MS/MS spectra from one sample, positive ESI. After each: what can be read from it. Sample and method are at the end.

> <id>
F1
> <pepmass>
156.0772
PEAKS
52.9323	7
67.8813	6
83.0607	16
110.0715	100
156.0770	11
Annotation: Neutral losses: CH2O2 to 110.0715. Fragment formulas: 110.0715 C5H8N3+, 83.0607 C4H7N2+. Likely formula C6H9N3O2 ([M+H]+, ion C6H10N3O2+). Estimated probability 0.75. Eluted at 9.1 min. Energy setting: 57.
Possible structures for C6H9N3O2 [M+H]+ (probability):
  histidine, NC(Cc1c[nH]cn1)C(=O)O, p=16%
  none of these, p=84%

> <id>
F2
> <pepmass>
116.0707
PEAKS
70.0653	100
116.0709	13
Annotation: Neutral losses: CH2O2 to 70.0653. Likely Proline, O=C(O)C1CCCN1 or a close isomer (C5H9NO2, [M+H]+). Estimated probability 0.85. Eluted at 9.1 min. Energy setting: 57.
Possible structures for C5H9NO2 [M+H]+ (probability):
  Proline, O=C(O)C1CCCN1, p=46%
  none of these, p=54%

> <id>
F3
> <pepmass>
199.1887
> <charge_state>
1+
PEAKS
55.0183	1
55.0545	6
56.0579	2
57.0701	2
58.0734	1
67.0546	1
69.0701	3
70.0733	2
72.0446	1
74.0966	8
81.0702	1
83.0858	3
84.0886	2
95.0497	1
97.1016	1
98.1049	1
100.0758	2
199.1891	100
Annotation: [M+H]+ of C12H23NO; best candidate, uncertain: Azacyclotridecan-2-one, O=C1CCCCCCCCCCCN1. What was isolated is the M+1 isotope of that ion. Estimated probability 0.58. Eluted at 9.1 min. Energy setting: 57.

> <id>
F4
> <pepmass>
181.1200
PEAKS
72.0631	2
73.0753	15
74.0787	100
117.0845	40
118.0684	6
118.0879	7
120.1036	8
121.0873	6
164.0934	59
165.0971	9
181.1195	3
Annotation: Neutral losses: NH3 to 164.0934. Low-mass fragments fit 164.0934 C7H10N5+. Eluted at 9.1 min. Energy setting: 57.

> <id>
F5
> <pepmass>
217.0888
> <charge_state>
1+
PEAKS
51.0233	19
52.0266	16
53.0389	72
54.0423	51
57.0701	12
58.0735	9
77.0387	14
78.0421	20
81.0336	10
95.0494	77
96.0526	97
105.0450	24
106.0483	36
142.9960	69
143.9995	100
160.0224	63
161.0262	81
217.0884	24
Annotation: Probably not a sample metabolite as such: magnesium adduct ion, MgC4H16N3O4Na+. Estimated probability 0.55. Eluted at 9.2 min. Energy setting: 57.

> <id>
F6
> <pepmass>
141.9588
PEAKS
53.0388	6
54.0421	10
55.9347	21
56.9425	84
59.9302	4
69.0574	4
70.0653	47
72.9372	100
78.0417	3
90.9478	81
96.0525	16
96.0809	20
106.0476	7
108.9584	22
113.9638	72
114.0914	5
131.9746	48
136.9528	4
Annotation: Likely inorganic or metal-containing ion. Estimated probability 0.80. Eluted at 9.2 min. Energy setting: 57.

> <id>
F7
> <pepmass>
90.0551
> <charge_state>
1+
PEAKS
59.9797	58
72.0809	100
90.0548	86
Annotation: Tentative composition C3H8NO2+. A better scan would help confirm this. Eluted at 9.2 min. Energy setting: 57.

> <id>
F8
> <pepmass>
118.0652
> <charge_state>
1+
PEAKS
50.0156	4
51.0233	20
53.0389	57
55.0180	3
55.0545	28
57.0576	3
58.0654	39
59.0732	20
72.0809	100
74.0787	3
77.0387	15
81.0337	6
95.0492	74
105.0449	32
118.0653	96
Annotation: Fragments: 77.0387 C6H5+, 53.0389 C4H5+, 51.0233 C4H3+. Composition C8H8N+; not identified further. Eluted at 9.2 min. Energy setting: 57.

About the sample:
Organism listed for the study: Eggerthella lenta
Acquired on: Thermo Q Exactive HF hybrid Orbitrap
This injection: time point: TP3; strain: 2243; chromatography: HILIC; ACQUITY UPLC BEH Amide (150 x 2.1mm,1.7um); arg group: HR; time: 44; material: Bacterial culture supernatant
Dataset: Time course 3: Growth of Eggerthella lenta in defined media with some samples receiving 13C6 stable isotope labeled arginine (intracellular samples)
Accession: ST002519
